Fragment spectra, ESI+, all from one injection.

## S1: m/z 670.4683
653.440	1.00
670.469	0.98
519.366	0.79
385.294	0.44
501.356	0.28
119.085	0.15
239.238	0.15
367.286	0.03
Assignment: Tentative composition C40H64NO7+. Eluted at 5.1 min.
Peak assignments: 119.085 C9H11+ | 239.238 C16H31O+ | 385.294 C22H41O5+ | 501.356 C31H49O5+ | 519.366 C31H51O6+ | 653.440 C40H61O7+ (loss of NH3) | 670.469 precursor

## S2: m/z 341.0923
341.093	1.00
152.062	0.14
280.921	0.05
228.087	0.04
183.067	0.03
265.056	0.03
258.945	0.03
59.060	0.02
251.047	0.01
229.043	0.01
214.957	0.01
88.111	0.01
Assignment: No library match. No confident formula. Fragments with one fitting formula: 88.111 C5H14N+, 59.060 C2H7N2+. Eluted at 2.6 min.

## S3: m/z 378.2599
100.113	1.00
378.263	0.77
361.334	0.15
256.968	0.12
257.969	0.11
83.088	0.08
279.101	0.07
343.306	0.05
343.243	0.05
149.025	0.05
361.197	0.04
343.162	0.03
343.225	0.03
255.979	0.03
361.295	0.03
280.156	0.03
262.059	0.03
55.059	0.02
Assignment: Tentative composition C22H36NO4+. This scan alone may not settle the call. Eluted at 3.2 min.
Peak assignments: 100.113 C6H14N+ | 378.263 precursor

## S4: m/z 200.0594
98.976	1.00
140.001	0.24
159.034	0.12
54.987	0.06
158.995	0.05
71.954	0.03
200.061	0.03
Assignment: Probably not a sample metabolite as such: calcium adduct ion, CaC7H14NO3+. Eluted at 2.3 min.

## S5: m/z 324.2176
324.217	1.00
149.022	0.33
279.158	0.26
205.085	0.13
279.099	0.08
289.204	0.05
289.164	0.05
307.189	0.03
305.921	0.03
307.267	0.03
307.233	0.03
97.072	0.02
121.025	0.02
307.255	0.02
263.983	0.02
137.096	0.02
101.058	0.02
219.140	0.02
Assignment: Tentative composition C18H30NO4+. This scan alone may not settle the call. Eluted at 2.7 min.
Peak assignments: 137.096 C9H13O+ | 149.022 C8H5O3+ | 279.158 C16H23O4+ (loss of C2H7N) | 307.189 C18H27O4+ (loss of NH3) | 324.217 precursor
Structure candidates for C18H26O4 [M+NH4]+, most likely first: Dipentyl phthalate, CCCCCOC(=O)c1ccccc1C(=O)OCCCCC, p=0.07 | 1-O-butyl 4-O-hexyl benzene-1,4-dicarboxylate, CCCCCCOC(=O)c1ccc(C(=O)OCCCC)cc1, p=0.04 | other, p=0.89

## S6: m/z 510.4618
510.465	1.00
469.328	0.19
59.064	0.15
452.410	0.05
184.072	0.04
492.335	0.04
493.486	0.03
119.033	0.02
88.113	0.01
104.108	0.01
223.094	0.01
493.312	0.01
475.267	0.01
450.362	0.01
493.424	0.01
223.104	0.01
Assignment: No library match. No confident formula. Fragments with one fitting formula: 104.108 C5H14NO+, 88.113 C5H14N+. Eluted at 5.5 min.

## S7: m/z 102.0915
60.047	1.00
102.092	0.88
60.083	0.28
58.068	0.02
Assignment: Tentative composition C5H12NO+. Eluted at 4.5 min.

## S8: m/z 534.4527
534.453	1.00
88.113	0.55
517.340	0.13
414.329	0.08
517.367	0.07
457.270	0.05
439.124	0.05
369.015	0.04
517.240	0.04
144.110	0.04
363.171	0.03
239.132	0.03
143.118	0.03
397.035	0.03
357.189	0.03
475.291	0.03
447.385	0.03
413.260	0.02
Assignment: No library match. No confident formula. Fragments with one fitting formula: 143.118 C7H15N2O+, 88.113 C5H14N+. Eluted at 5.7 min.

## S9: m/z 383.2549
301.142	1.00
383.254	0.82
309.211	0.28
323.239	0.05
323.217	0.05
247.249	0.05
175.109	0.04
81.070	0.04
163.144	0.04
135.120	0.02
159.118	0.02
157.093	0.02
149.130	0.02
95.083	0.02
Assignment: Tentative composition C20H40KO4+. This ion alone may not settle the call. Eluted at 3.2 min.

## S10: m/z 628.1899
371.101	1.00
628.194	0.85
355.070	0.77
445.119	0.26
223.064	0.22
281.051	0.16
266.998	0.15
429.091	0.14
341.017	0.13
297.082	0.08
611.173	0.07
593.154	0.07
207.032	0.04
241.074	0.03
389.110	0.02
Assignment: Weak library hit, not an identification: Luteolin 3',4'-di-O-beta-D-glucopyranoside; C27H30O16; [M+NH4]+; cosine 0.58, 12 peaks. No confident formula. Eluted at 3.9 min.

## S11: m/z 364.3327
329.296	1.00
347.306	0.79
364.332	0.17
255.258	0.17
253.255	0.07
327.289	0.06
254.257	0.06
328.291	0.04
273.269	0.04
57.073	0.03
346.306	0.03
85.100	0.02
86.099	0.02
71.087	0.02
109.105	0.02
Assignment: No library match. Formula candidates: C22H42N3O+, score 0.96. If right, neutral C22H41N3O, [M+H]+. Under C22H42N3O+: fragments: 347.306 C22H39N2O+, 329.296 C22H37N2+, 254.257 C15H32N3+. Mass differences fit NH3 to 347.306, H2O + NH3 to 329.296. Eluted at 3.2 min.

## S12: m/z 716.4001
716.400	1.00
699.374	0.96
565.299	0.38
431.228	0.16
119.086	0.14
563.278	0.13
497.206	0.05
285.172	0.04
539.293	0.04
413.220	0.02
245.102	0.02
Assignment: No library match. Formula candidates: C36H62NO11S+, score 0.10. Mass differences fit NH3 to 699.374. Fragments with one fitting formula: 119.086 C9H11+. Eluted at 4.2 min.

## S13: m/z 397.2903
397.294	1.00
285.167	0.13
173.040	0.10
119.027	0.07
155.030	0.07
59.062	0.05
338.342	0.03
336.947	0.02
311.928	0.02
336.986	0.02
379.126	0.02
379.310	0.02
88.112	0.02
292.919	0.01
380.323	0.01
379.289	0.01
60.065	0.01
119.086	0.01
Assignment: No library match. No confident formula. Fragments with one fitting formula: 119.086 C9H11+, 88.112 C5H14N+. Eluted at 4.4 min.

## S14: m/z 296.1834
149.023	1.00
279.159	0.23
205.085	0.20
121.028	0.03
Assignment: Likely Dibutyl phthalate, CCCCOC(=O)c1ccccc1C(=O)OCCCC or a close isomer (C16H22O4, [M+NH4]+). Eluted at 4.6 min.
Peak assignments: 149.023 C8H5O3+ | 279.159 C16H23O4+ (loss of NH3)
Structure candidates for C16H22O4 [M+NH4]+, most likely first: Dibutyl phthalate, CCCCOC(=O)c1ccccc1C(=O)OCCCC, p=0.45 | Diisobutyl phthalate, CC(C)COC(=O)c1ccccc1C(=O)OCC(C)C, p=0.03 | other, p=0.52

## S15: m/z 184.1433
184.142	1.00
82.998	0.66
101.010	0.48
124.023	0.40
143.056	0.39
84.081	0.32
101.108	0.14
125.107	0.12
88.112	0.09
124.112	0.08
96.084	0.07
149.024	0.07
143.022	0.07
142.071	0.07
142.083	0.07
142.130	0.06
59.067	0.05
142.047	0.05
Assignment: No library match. No confident formula. Fragments with one fitting formula: 125.107 C7H13N2+, 124.112 C8H14N+, 101.108 C5H13N2+, 88.112 C5H14N+, 84.081 C5H10N+. Commonly read as 84.081 (lysine or pipecolate immonium), though other structures fit. Eluted at 2.6 min.

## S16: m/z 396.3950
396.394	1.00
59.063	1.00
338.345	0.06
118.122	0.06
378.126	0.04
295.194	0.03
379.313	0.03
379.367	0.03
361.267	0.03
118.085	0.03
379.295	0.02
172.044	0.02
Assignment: Tentative composition C24H50N3O+. This ion alone may not settle the call. Eluted at 4.5 min.

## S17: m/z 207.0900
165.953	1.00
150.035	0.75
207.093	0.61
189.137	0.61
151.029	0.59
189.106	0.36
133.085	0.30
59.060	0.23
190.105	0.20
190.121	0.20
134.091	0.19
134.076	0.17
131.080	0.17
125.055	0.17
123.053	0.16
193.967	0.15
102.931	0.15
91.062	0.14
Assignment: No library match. No confident formula. Fragments with one fitting formula: 131.080 C5H11N2O2+, 59.060 C2H7N2+. Eluted at 2.7 min.

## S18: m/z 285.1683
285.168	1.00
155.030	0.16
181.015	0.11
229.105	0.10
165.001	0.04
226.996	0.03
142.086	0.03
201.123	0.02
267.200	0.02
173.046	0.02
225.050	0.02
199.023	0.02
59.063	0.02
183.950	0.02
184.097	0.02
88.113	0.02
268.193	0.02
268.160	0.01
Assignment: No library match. No confident formula. Mass differences fit C4H8 to 229.105. Fragments with one fitting formula: 88.113 C5H14N+. Eluted at 4.3 min.

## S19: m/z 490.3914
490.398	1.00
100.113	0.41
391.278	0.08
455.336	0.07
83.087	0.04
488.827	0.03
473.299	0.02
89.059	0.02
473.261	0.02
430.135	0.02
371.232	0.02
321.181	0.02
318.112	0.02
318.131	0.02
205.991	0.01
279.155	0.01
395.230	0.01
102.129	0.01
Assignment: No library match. Formula candidates: C27H56NO4S+, score 0.14; C30H52NO4+, score 0.11. Fragments with one fitting formula: 100.113 C6H14N+, 83.087 C6H11+. Eluted at 5.2 min.

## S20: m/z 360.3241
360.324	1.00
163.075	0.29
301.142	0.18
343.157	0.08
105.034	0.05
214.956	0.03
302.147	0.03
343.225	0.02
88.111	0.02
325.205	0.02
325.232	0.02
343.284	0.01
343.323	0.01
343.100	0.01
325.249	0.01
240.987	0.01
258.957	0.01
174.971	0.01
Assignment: Tentative composition C22H43NNaO+. This ion alone may not settle the call. Eluted at 4.6 min.

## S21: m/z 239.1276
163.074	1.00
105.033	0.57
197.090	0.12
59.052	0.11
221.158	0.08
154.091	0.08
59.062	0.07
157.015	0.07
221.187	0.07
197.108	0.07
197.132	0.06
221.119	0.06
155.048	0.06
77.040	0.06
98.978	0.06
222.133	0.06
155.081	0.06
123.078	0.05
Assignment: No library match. Formula candidates: C13H19O4+, score 0.61. If right, neutral C13H18O4, [M+H]+. Under C13H19O4+: fragments: 163.074 C10H11O2+, 155.048 C11H7O+, 105.033 C7H5O+. Eluted at 2.8 min.

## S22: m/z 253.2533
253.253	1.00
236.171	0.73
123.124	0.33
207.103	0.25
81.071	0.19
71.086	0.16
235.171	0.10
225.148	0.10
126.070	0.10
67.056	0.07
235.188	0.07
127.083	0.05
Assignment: Tentative composition C17H33O+. May be an in-source fragment. Eluted at 3.2 min.

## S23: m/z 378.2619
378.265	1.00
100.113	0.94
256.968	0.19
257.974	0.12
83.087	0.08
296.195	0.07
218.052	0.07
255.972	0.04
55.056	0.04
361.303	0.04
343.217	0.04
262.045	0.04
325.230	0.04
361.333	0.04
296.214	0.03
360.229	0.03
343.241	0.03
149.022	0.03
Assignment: Tentative composition C22H36NO4+. This scan alone may not settle the call. Eluted at 2.2 min.
Peak assignments: 100.113 C6H14N+ | 378.265 precursor

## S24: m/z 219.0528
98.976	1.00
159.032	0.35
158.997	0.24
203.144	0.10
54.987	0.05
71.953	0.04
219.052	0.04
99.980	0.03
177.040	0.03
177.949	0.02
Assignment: Reads as metal adduct ion. Eluted at 2.2 min.

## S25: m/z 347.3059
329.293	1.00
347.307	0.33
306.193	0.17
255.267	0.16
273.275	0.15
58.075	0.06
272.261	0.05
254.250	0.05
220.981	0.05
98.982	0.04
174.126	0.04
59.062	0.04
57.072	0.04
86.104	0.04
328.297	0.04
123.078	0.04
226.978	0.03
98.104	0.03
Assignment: Tentative composition C20H41O4+. What was isolated is the M+2 isotope of that ion. Eluted at 3.2 min.

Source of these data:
Species: Homo sapiens
Sample: method: reversed-phase LC-MS positive mode QTOF; run type: standard; material: lipid standards
Study: Metabolomics Workbench ST000743 - GNPS - Metabolomics of bariatric weight loss
Repository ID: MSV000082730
